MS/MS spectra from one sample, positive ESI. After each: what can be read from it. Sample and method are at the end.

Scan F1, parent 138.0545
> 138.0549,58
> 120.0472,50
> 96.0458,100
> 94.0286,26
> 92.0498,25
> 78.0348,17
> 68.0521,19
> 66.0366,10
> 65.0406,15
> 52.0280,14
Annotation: Precursor loses CH2O2 to 92.0498, C2H4O2 to 78.0348. Fragments: 94.0286 C5H4NO+, 92.0498 C6H6N+. The ion is C7H8NO2+. Retention time: 193 s.

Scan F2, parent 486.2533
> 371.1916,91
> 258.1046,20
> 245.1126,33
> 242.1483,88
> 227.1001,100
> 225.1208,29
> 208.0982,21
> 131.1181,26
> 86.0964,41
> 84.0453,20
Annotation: Fragments with one fitting formula: 86.0964 C5H12N+, 84.0453 C4H6NO+. Retention time: 185 s.

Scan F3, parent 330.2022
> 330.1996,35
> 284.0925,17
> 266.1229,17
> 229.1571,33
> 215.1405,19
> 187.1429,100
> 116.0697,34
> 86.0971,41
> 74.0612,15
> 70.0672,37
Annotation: Main product ions: 215.1405 C10H19N2O3+, 116.0697 C5H10NO2+, 86.0971 C5H12N+. Ion formula probably C15H28N3O5+. Retention time: 190 s.

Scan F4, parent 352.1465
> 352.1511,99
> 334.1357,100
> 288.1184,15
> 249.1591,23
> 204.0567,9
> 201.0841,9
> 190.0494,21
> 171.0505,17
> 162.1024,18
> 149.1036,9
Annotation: Precursor loses H2O to 334.1357. Retention time: 183 s.

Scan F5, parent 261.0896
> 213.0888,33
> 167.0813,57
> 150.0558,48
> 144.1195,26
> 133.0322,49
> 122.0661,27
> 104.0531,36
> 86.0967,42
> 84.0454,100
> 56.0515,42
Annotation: Ion C10H17N2O4S+, likely [M+H]+ of C10H16N2O4S; structure open. Class: Carboxylic acids and derivatives. Retention time: 183 s.
Chance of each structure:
- PyroGlu-Met, CSCCC(NC(=O)C1CCC(=O)N1)C(=O)O as [M+H]+ (0.20)
- Glu-Met, CSCCC(NC(=O)C(N)CCC(=O)O)C(=O)O as [M+H-H2O]+ (0.03)
- none of these (0.77)

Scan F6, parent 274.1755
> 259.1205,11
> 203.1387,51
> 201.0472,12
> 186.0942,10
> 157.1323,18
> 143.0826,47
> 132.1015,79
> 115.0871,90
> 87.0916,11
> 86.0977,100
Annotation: Fragments with one fitting formula: 115.0871 C5H11N2O+, 87.0916 C4H11N2+. Retention time: 189 s.

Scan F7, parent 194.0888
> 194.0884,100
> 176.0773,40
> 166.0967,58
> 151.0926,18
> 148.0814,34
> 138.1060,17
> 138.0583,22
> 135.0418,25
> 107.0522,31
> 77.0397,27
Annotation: No annotation. Retention time: 193 s.

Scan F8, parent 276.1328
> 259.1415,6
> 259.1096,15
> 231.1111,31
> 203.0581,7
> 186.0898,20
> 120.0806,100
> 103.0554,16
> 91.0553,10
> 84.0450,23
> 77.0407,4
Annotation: Precursor loses CH3NO to 231.1111. Main product ions: 259.1096 C14H15N2O3+, 120.0806 C8H10N+, 103.0554 C8H7+, 84.0450 C4H6NO+. [M+H]+ of C14H17N3O3; a weak lead is Cyclo(S-Phe-S-Gln), NC(=O)CCC1NC(=O)C(Cc2ccccc2)NC1=O or something close to it. Class: Carboxylic acids and derivatives. Retention time: 187 s.
Chance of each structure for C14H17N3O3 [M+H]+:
- Cyclo(S-Phe-S-Gln), NC(=O)CCC1NC(=O)C(Cc2ccccc2)NC1=O (0.62)
- none of these (0.38)

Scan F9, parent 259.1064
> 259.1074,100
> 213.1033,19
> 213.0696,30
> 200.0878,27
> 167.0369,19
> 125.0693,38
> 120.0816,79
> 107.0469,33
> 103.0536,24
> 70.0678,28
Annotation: Ion formula probably C12H16N2NaO3+. Another ion of the same compound would help confirm this. Retention time: 187 s.

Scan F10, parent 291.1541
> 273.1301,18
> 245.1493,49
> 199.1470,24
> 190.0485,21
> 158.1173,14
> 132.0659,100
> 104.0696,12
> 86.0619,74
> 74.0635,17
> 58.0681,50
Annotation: Precursor loses CH2O2 to 245.1493. The ion is C12H23N2O6+. This scan alone may not settle the call. Retention time: 184 s.

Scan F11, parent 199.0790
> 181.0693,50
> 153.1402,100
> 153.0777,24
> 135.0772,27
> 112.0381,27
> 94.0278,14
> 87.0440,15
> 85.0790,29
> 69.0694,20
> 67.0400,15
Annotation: Precursor loses H2O to 181.0693. The ion is C9H12NO4+. The selected precursor is its M+1 isotope peak. Retention time: 185 s.

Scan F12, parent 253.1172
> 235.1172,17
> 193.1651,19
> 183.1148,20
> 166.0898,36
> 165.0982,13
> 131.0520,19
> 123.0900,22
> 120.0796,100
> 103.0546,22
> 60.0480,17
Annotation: The ion is C12H17N2O4+. This scan alone may not settle the call. Retention time: 189 s.

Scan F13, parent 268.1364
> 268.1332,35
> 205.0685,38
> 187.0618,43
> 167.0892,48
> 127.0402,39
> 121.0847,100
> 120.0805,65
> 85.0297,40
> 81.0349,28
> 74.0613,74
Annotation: Ion formula probably C10H22NO7+. This scan alone may not settle the call. Retention time: 188 s.

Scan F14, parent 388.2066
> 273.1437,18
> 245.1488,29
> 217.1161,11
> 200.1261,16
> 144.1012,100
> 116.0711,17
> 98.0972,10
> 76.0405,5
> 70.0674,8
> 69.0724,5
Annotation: Fragments with one fitting formula: 116.0711 C5H10NO2+, 98.0972 C6H12N+. Retention time: 179 s.

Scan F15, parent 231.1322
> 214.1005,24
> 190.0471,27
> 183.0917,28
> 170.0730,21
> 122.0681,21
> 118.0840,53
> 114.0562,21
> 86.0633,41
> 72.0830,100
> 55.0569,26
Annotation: Unknown. Retention time: 183 s.

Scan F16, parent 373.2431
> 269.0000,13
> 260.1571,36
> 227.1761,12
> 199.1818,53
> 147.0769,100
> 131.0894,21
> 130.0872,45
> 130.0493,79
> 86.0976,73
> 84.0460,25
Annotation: [M+H]+ of C17H32N4O5; a weak lead is Ile-Ile-Gln, CCC(C)C(N)C(=O)NC(C(=O)NC(CCC(N)=O)C(=O)O)C(C)CC or something close to it. Retention time: 192 s.
Chance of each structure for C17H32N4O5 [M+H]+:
- Leu-Leu-Gln, CC(C)CC(N)C(=O)NC(CC(C)C)C(=O)NC(CCC(N)=O)C(=O)O (0.12)
- Ile-Ile-Gln, CCC(C)C(N)C(=O)NC(C(=O)NC(CCC(N)=O)C(=O)O)C(C)CC (0.09)
- Leu-Ile-Gln, CCC(C)C(NC(=O)C(N)CC(C)C)C(=O)NC(CCC(N)=O)C(=O)O (0.08)
- Ile-Leu-Gln, CCC(C)C(N)C(=O)NC(CC(C)C)C(=O)NC(CCC(N)=O)C(=O)O (0.07)
- none of these (0.64)

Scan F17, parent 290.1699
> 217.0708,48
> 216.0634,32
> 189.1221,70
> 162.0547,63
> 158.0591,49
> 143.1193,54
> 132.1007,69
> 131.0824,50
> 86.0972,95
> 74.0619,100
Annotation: The ion is C12H24N3O5+. This scan alone may not settle the call. Retention time: 192 s.

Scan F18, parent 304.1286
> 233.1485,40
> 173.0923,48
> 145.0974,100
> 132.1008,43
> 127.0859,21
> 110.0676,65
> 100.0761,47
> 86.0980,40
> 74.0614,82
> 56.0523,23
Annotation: Unknown. Retention time: 190 s.

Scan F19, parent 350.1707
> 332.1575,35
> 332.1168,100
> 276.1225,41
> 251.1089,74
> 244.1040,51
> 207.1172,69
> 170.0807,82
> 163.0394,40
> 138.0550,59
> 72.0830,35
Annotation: Not annotated. Retention time: 186 s.

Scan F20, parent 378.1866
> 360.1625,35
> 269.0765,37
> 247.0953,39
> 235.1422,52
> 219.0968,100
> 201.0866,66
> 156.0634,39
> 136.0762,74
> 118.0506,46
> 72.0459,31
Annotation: Fragments with one fitting formula: 118.0506 C4H8NO3+. Retention time: 186 s.

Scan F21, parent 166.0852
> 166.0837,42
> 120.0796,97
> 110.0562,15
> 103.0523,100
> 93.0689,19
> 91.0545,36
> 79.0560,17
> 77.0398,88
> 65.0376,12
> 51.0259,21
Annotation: Precursor loses CH2O2 to 120.0796, C2H5NO2 to 91.0545. The ion is C9H12NO2+. This scan alone may not settle the call. Retention time: 182 s.

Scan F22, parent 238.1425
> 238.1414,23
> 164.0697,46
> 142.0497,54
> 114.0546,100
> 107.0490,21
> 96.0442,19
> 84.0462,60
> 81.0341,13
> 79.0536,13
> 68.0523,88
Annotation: Ion formula probably C13H20NO3+. Retention time: 180 s.

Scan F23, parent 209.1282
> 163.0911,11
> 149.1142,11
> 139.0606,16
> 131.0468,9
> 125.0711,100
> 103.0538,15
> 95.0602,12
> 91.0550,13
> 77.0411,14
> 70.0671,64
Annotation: Assigned ions: 125.0711 C6H9N2O+, 103.0538 C8H7+. Ion formula probably C11H17N2O2+. Retention time: 193 s.

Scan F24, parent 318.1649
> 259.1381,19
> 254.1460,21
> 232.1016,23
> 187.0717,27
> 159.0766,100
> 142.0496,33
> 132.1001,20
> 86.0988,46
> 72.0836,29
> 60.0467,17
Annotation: Fragment formulas: 187.0717 C7H11N2O4+, 159.0766 C6H11N2O3+, 142.0496 C6H8NO3+. Ion C13H24N3O6+, likely [M+H]+ of C13H23N3O6; structure open. Retention time: 188 s.

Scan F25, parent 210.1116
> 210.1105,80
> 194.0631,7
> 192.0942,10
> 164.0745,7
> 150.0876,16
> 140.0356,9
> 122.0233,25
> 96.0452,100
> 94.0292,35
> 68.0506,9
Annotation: Tentative formulas, best first: C11H16NO3+ 0.63. The first would be C11H15NO3 as [M+H]+. Assuming C11H16NO3+: fragment formulas: 122.0233 C6H4NO2+, 96.0452 C5H6NO+, 94.0292 C5H4NO+, 68.0506 C4H6N+. Retention time: 194 s.

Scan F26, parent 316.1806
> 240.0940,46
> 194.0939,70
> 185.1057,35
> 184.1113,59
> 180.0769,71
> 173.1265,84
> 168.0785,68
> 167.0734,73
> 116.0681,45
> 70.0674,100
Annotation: No annotation. Retention time: 180 s.

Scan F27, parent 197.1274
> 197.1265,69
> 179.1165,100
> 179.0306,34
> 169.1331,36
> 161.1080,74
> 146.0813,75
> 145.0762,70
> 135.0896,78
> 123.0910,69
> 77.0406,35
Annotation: Precursor loses H2O to 179.1165, CO to 169.1331, 2 H2O to 161.1080. Retention time: 192 s.

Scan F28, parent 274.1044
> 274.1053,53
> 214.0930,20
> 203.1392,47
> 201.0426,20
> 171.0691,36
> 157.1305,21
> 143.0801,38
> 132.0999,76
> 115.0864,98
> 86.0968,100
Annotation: Fragments with one fitting formula: 115.0864 C5H11N2O+, 86.0968 C5H12N+. Retention time: 185 s.

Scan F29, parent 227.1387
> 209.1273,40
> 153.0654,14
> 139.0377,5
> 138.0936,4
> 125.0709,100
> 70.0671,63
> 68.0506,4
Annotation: Ion C11H19N2O3+, likely [M+H]+ of C11H18N2O3; structure open. Retention time: 193 s.

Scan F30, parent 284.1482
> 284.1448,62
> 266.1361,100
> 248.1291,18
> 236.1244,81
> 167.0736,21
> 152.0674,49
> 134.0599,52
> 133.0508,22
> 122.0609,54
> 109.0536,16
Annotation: Precursor loses 2 H2O to 248.1291. Fragments with one fitting formula: 122.0609 C7H8NO+. Retention time: 181 s.

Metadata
Source given for the study: vinegar
MS platform: Agilent 5977B,  TripleTOF5600
Material: commercial vinegar
Data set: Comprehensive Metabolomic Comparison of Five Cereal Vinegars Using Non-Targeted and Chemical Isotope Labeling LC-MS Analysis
Tags: GC-MS, LC-MS
